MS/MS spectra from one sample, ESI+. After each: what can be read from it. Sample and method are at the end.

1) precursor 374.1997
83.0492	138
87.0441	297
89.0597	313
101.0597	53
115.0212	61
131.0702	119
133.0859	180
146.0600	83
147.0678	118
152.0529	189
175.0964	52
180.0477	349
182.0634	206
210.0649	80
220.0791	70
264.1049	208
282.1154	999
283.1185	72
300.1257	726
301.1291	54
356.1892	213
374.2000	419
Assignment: Losses from the precursor: H2O to 356.1892. By mass alone: 101.0597 C5H9O2+, 89.0597 C4H9O2+, 87.0441 C4H7O2+, 83.0492 C5H7O+. Possible markers: 89.0597 (polyethylene glycol unit). Tentative formulas, best first: C18H32NO5S+ (71% of fragment height). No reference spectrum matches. RT = 140 s

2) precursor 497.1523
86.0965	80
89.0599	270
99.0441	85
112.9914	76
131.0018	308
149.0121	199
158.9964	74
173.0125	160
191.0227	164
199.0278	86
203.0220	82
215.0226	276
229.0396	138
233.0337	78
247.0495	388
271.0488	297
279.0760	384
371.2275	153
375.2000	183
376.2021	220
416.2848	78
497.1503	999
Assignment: By mass alone: 99.0441 C5H7O2+, 89.0599 C4H9O2+, 86.0965 C5H12N+. Possible markers: 89.0599 (polyethylene glycol unit), 86.0965 (leucine or isoleucine immonium). No confident formula. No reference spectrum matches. RT = 124 s

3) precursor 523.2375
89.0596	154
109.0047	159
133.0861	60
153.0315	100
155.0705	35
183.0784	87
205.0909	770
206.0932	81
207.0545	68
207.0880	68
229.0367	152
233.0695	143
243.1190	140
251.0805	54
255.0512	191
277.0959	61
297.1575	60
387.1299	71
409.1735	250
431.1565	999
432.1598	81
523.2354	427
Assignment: Best ion formula, uncertain: C21H40NaO13+. Another ion of the same compound would help confirm this. Much of the strong signal is not assigned to this ion. RT = 144 s

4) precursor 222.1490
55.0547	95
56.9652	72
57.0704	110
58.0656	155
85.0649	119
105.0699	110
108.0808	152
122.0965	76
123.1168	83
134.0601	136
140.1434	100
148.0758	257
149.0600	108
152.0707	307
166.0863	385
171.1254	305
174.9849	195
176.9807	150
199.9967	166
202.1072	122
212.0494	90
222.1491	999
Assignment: Best ion formula, uncertain: C13H20NO2+. RT = 139 s.
Peak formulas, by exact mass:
  55.0547 C4H7+
  57.0704 C4H9+
  58.0656 C3H8N+
  85.0649 C5H9O+
  105.0699 C8H9+
  108.0808 C7H10N+
  122.0965 C8H12N+
  123.1168 C9H15+ loss of C4H5NO2
  134.0601 C8H8NO+ loss of C5H12O
  140.1434 C9H18N+ loss of C4H2O2
  148.0758 C9H10NO+ loss of C4H10O
  149.0600 C9H9O2+ loss of C4H11N
  152.0707 C8H10NO2+ loss of C5H10
  166.0863 C9H12NO2+ loss of C4H8
  222.1491 C13H20NO2+ precursor

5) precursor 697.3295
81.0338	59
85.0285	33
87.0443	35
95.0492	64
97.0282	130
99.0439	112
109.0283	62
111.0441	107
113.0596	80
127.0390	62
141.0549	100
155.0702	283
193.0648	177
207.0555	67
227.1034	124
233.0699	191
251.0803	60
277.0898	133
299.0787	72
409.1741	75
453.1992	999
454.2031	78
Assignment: By mass alone: 141.0549 C7H9O3+, 111.0441 C6H7O2+, 95.0492 C6H7O+, 81.0338 C5H5O+. No confident formula. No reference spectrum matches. RT = 159 s

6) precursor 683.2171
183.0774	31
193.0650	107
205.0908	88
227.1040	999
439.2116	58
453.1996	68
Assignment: Best ion formula, uncertain: C29H40NaO17+. RT = 156 s.
Peak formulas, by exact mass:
  193.0650 C14H9O+
  227.1040 C13H16NaO2+
  439.2116 C26H31O6+

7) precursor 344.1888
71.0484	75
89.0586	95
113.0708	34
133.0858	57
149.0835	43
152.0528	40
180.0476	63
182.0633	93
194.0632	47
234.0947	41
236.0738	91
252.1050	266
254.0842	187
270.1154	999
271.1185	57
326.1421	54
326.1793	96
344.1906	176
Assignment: Likely formula C17H29NO4S ([M+H]+, ion C17H30NO4S+). RT = 150 s.
Peak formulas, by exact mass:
  71.0484 C4H7O+
  152.0528 C8H10NS+
  180.0476 C9H10NOS+
  182.0633 C9H12NOS+
  270.1154 C13H20NO3S+ loss of C4H10O
  326.1793 C17H28NO3S+ loss of H2O
  344.1906 C17H30NO4S+ precursor

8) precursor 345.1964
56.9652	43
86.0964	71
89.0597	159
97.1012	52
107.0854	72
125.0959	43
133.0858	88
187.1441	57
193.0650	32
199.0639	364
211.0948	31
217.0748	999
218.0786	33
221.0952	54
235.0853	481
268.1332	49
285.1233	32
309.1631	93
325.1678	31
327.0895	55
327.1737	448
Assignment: By mass alone: 107.0854 C8H11+, 97.1012 C7H13+, 89.0597 C4H9O2+, 86.0964 C5H12N+. Possible markers: 89.0597 (polyethylene glycol unit). No confident formula. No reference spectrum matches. RT = 162 s

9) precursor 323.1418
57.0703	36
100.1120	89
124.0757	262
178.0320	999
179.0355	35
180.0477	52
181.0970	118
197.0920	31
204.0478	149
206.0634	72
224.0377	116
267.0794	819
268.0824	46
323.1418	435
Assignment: Likely formula C16H22N2O3S ([M+H]+, ion C16H23N2O3S+). RT = 149 s.
Peak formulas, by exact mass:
  100.1120 C6H14N+
  124.0757 C7H10NO+
  178.0320 C9H8NOS+
  180.0477 C9H10NOS+
  181.0970 C9H13N2O2+
  204.0478 C11H10NOS+
  206.0634 C11H12NOS+
  224.0377 C10H10NO3S+ loss of C6H13N
  267.0794 C12H15N2O3S+ loss of C4H8
  323.1418 C16H23N2O3S+ precursor

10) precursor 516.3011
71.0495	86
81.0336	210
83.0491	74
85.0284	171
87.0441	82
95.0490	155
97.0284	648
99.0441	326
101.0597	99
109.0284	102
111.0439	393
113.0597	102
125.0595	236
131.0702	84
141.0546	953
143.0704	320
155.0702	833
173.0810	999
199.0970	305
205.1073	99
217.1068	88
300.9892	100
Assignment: Best ion formula, uncertain: C22H46NO12+. RT = 124 s.
Peak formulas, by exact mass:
  71.0495 C4H7O+
  81.0336 C5H5O+
  83.0491 C5H7O+
  85.0284 C4H5O2+
  87.0441 C4H7O2+
  95.0490 C6H7O+
  97.0284 C5H5O2+
  99.0441 C5H7O2+
  101.0597 C5H9O2+
  109.0284 C6H5O2+
  111.0439 C6H7O2+
  113.0597 C6H9O2+
  125.0595 C7H9O2+
  131.0702 C6H11O3+
  141.0546 C7H9O3+
  143.0704 C7H11O3+
  155.0702 C8H11O3+
  173.0810 C8H13O4+
  199.0970 C10H15O4+
  205.1073 C9H17O5+
  217.1068 C10H17O5+

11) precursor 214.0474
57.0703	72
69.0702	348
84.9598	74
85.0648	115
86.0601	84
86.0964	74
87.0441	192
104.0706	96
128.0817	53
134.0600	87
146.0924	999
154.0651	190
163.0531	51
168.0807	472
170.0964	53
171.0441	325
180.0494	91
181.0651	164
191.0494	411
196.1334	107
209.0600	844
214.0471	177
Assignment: Best ion formula, uncertain: C10H9NNaO3+. Another ion of the same compound would help confirm this. Much of the strong signal is not assigned to this ion. RT = 139 s

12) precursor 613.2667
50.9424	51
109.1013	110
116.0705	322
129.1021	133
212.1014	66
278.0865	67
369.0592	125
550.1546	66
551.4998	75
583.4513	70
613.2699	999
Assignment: By mass alone: 116.0705 C5H10NO2+, 109.1013 C8H13+. No confident formula. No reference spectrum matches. RT = 125 s

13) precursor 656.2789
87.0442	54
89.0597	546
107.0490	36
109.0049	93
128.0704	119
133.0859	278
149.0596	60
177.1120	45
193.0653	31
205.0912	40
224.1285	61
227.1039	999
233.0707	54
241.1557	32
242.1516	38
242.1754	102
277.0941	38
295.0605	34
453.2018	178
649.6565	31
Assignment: Losses from the precursor: C8H13NO5 to 453.2018. By mass alone: 89.0597 C4H9O2+, 87.0442 C4H7O2+. Possible markers: 89.0597 (polyethylene glycol unit). No confident formula. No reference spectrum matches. RT = 156 s

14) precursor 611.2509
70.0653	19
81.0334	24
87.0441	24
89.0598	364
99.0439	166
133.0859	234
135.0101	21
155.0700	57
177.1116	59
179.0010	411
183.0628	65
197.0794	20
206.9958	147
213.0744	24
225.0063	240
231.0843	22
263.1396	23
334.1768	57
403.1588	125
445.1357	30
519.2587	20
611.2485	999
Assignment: By mass alone: 89.0598 C4H9O2+, 87.0441 C4H7O2+. Possible markers: 89.0598 (polyethylene glycol unit). No confident formula. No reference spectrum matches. RT = 142 s

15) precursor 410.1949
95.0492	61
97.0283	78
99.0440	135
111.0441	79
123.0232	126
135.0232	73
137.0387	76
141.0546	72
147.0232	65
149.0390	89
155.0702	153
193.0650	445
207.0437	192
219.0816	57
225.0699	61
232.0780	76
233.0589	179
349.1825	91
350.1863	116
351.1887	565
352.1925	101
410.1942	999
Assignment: By mass alone: 95.0492 C6H7O+. No confident formula. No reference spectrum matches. RT = 150 s

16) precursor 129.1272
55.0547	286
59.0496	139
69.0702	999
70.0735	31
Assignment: Likely formula C8H16O ([M+H]+, ion C8H17O+). RT = 159 s.
Peak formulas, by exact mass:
  55.0547 C4H7+ loss of C4H10O
  59.0496 C3H7O+ loss of C5H10
  69.0702 C5H9+ loss of C3H8O

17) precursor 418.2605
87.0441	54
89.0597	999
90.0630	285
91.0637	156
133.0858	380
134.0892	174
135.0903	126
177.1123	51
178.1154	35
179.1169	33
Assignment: By mass alone: 89.0597 C4H9O2+, 87.0441 C4H7O2+. Possible markers: 89.0597 (polyethylene glycol unit). No confident formula. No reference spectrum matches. RT = 157 s

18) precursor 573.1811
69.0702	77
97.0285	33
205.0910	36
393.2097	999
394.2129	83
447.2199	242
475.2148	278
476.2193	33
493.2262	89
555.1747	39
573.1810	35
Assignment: Best ion formula, uncertain: C20H38NaO15S+. RT = 136 s.
Chance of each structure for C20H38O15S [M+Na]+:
  0.08 O=C(CCC(=O)OS(=O)(=O)O)OCCOCCOCCOCCOCCOCCOCCOCCO (in silico)
  0.06 O=C(O)CCC(=O)OCCOCCOCCOCCOCCOCCOCCOCCOS(=O)(=O)O (in silico)
  0.86 none of these
Peak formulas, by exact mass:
  69.0702 C5H9+
  447.2199 C19H36NaO10+
  475.2148 C20H36NaO11+ loss of H2O4S
  493.2262 C20H38NaO12+ loss of SO3
  573.1810 C20H38NaO15S+ precursor

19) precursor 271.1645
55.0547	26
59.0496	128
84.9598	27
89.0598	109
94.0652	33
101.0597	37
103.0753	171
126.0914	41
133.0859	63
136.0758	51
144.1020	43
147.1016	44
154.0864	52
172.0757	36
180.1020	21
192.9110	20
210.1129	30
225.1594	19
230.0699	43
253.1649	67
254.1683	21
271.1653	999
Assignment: Losses from the precursor: CH2O2 to 225.1594, C3H9NO2 to 180.1020. Tentative formulas, best first: C13H23N2O4+ (79% of fragment height). Top candidate: [M+H]+ of C13H22N2O4. If C13H23N2O4+: fragment formulas: 225.1594 C12H21N2O2+, 210.1129 C11H16NO3+, 180.1020 C10H14NO2+, 172.0757 C11H10NO+, 154.0864 C8H12NO2+, 147.1016 C7H15O3+, 144.1020 C7H14NO2+, 136.0758 C8H10NO+, 133.0859 C6H13O3+, 126.0914 C7H12NO+, 103.0753 C5H11O2+, 101.0597 C5H9O2+, 94.0652 C6H8N+, 89.0598 C4H9O2+, 59.0496 C3H7O+, 55.0547 C4H7+. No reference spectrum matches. RT = 123 s

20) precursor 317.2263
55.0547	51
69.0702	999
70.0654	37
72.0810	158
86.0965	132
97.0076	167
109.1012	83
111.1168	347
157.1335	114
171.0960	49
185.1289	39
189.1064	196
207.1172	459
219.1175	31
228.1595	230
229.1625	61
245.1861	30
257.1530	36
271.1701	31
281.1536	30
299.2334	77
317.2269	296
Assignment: By mass alone: 111.1168 C8H15+, 109.1012 C8H13+, 86.0965 C5H12N+, 72.0810 C4H10N+, 69.0702 C5H9+, 55.0547 C4H7+. No confident formula. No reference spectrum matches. RT = 161 s

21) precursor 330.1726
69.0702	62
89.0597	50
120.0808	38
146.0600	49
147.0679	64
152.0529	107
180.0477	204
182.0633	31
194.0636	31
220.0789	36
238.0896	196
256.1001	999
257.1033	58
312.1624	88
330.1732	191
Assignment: Likely formula C16H27NO4S ([M+H]+, ion C16H28NO4S+). RT = 136 s.
Peak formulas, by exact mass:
  69.0702 C5H9+
  146.0600 C9H8NO+
  152.0529 C8H10NS+
  180.0477 C9H10NOS+
  256.1001 C12H18NO3S+ loss of C4H10O
  312.1624 C16H26NO3S+ loss of H2O
  330.1732 C16H28NO4S+ precursor

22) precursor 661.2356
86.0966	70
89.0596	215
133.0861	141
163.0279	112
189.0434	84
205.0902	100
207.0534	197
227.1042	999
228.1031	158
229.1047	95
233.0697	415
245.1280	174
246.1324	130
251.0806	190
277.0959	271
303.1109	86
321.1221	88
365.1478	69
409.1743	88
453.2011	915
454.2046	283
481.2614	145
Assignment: By mass alone: 133.0861 C6H13O3+, 89.0596 C4H9O2+, 86.0966 C5H12N+. Possible markers: 89.0596 (polyethylene glycol unit). No confident formula. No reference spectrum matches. RT = 156 s

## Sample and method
Organism or sample type: Homo sapiens
Mass spectrometer: Q Exactive
Study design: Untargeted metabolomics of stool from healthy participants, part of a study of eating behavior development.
Clinical group: healthy
Method: C18 RP-UHPLC, Q Exactive, positive mode
Extract: ethanol-water (9:1)
Material: stool
Data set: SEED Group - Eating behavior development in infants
Keywords: Metabolomics
